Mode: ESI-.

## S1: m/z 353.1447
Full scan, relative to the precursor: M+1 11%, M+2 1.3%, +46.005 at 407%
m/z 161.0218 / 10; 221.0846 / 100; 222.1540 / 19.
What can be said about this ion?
Ion formula probably C14H25O10-. A better scan would help confirm this. Some main peaks are unassigned, so the spectrum may be mixed. Eluted at 1656 s. Energy setting: 35.

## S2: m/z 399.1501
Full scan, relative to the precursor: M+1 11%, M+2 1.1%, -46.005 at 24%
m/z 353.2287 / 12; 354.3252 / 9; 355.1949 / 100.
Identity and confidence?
Ion formula probably C15H27O12-. A better scan would help confirm this. Some main peaks are unassigned, so the spectrum may be mixed. Eluted at 1660 s. Energy setting: 35.

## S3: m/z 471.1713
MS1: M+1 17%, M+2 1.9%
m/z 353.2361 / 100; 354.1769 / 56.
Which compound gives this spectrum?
Ion formula probably C18H31O14-. A better scan would help confirm this. Some main peaks are unassigned, so the spectrum may be mixed. Eluted at 1661 s. Energy setting: 35.

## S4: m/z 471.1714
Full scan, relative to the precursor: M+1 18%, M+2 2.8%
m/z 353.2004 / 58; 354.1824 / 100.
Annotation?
Ion formula probably C18H31O14-. A better scan would help confirm this. Some main peaks are unassigned, so the spectrum may be mixed. Eluted at 1662 s. Energy setting: 35.

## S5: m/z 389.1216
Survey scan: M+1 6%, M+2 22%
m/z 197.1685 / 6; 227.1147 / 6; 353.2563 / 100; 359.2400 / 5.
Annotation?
Ion formula probably C14H26ClO10-. Another ion of the same compound would help confirm this. Some main peaks are unassigned, so the spectrum may be mixed. Eluted at 1670 s. Energy setting: 35.

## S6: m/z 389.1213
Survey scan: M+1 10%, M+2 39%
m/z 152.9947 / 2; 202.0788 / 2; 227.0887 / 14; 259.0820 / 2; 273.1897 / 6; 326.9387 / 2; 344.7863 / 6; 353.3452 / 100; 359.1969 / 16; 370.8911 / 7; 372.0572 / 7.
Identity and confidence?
Ion formula probably C14H26ClO10-. Another ion of the same compound would help confirm this. Some main peaks are unassigned, so the spectrum may be mixed. Eluted at 1672 s. Energy setting: 35.

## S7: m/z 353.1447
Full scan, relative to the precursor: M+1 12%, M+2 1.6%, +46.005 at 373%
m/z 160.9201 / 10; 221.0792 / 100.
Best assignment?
Ion formula probably C14H25O10-. A better scan would help confirm this. Some main peaks are unassigned, so the spectrum may be mixed. Eluted at 1682 s. Energy setting: 35.

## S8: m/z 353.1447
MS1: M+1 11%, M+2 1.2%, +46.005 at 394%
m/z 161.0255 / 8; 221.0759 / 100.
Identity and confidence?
Ion formula probably C14H25O10-. A better scan would help confirm this. Some main peaks are unassigned, so the spectrum may be mixed. Eluted at 1684 s. Energy setting: 35.

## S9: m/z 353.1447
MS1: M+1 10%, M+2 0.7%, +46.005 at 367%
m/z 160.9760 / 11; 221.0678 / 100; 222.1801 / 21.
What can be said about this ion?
Ion formula probably C14H25O10-. Eluted at 1690 s. Energy setting: 35.

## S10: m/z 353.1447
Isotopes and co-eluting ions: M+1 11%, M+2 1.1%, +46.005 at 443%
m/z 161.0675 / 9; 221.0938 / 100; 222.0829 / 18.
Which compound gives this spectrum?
Ion formula probably C14H25O10-. A better scan would help confirm this. Some main peaks are unassigned, so the spectrum may be mixed. Eluted at 1691 s. Energy setting: 35.

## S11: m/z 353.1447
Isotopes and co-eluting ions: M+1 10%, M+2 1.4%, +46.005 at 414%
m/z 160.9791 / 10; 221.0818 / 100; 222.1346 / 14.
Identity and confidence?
Tentatively CCCOC1OC(CO)C(O)C(O)C1OC1OCC(O)C(O)C1O or a related isomer (C14H26O10, [M-H]-). A better scan would help confirm this. Eluted at 1693 s. Energy setting: 35.
Peak assignments: 221.0818 C12H13O4- (C2H12O6 lost)
Chance of each structure for C14H26O10 [M-H]-: CCCOC1OC(CO)C(O)C(O)C1OC1OCC(O)C(O)C1O, p=0.24 | CCCOC1OC(COC2OCC(O)C(O)C2O)C(O)C(O)C1O, p=0.03 | something else, p=0.73

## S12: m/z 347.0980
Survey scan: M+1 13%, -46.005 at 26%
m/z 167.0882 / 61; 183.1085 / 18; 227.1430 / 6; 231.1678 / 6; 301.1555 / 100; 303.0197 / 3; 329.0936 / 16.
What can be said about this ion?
Ion formula probably C14H19O10-. A better scan would help confirm this. Some main peaks are unassigned, so the spectrum may be mixed. Eluted at 1696 s. Energy setting: 35.

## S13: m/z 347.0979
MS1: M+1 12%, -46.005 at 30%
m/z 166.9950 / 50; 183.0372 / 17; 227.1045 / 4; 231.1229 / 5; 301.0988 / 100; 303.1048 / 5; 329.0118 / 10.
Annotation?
Ion formula probably C14H19O10-. Some main peaks are unassigned, so the spectrum may be mixed. Eluted at 1697 s. Energy setting: 35.

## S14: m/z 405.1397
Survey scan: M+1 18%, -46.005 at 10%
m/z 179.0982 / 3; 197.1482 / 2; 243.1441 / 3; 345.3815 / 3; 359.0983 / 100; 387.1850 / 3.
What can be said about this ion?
Losses from the precursor: C2H6O to 359.0983. Candidate ion formulas, none certain: C17H25O11- 0.87. Eluted at 1702 s. Energy setting: 35.

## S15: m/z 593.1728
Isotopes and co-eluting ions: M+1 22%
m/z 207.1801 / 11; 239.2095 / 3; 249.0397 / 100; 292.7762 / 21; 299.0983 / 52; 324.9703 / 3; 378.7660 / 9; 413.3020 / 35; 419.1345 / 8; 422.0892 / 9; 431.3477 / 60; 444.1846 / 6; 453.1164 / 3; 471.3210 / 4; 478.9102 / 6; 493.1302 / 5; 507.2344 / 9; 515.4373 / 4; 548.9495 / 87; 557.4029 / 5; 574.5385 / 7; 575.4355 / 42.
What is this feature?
Ion formula probably C24H33O17-. Some main peaks are unassigned, so the spectrum may be mixed. Eluted at 1718 s. Energy setting: 35.

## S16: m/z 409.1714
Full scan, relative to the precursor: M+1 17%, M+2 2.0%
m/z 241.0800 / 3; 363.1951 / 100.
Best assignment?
Ion formula probably C17H29O11-. A better scan would help confirm this. Some main peaks are unassigned, so the spectrum may be mixed. Eluted at 1753 s. Energy setting: 35.

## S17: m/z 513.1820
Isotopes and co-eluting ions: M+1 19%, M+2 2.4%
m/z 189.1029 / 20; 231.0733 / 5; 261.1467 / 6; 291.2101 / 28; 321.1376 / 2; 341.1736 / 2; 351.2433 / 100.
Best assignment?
Ion formula C20H33O15-; adduct and structure open. A better scan would help confirm this. Some main peaks are unassigned, so the spectrum may be mixed. Eluted at 1755 s. Energy setting: 35.

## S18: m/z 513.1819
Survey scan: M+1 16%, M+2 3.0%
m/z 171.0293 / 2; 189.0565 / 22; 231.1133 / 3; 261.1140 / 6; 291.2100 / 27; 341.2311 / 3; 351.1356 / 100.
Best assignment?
Ion formula C20H33O15-; adduct and structure open. A better scan would help confirm this. Eluted at 1758 s. Energy setting: 35.

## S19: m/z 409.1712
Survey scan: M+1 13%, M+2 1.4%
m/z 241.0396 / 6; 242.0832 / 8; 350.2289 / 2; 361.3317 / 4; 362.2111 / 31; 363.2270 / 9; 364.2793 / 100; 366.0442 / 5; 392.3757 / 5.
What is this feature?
Ion formula C17H29O11-; adduct and structure open. A better scan would help confirm this. Some main peaks are unassigned, so the spectrum may be mixed. Eluted at 1758 s. Energy setting: 35.

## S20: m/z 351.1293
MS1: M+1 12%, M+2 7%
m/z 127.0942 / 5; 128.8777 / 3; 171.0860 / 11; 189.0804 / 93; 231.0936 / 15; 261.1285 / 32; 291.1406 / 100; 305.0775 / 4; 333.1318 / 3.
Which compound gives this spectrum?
Ion formula probably C14H23O10-. A better scan would help confirm this. Some main peaks are unassigned, so the spectrum may be mixed. Eluted at 1758 s. Energy setting: 35.

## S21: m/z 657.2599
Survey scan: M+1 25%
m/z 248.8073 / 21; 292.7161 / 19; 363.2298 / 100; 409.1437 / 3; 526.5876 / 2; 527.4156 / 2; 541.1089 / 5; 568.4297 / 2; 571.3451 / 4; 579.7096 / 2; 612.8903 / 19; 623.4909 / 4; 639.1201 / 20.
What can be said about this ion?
Candidate ion formulas, none certain: C40H37N2O7- 0.18. Eluted at 1759 s. Energy setting: 35.

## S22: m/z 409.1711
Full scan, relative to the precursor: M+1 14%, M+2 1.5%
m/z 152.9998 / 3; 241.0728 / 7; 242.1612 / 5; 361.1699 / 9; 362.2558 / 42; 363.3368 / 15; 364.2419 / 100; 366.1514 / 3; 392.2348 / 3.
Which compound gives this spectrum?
Ion formula C17H29O11-; adduct and structure open. A better scan would help confirm this. Some main peaks are unassigned, so the spectrum may be mixed. Eluted at 1760 s. Energy setting: 35.

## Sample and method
Listed for the study as a whole: Petroselinum crispum, blank sample
Acquired on: LTQ-FT (Thermo Fisher Scientific)
Run details: organism: Petroselinum crispum; tissue: shoot; treatment: cultivation shelf grown, 15N labeled; cultivar: Paramount
Title: LC-MS analysis of parsley
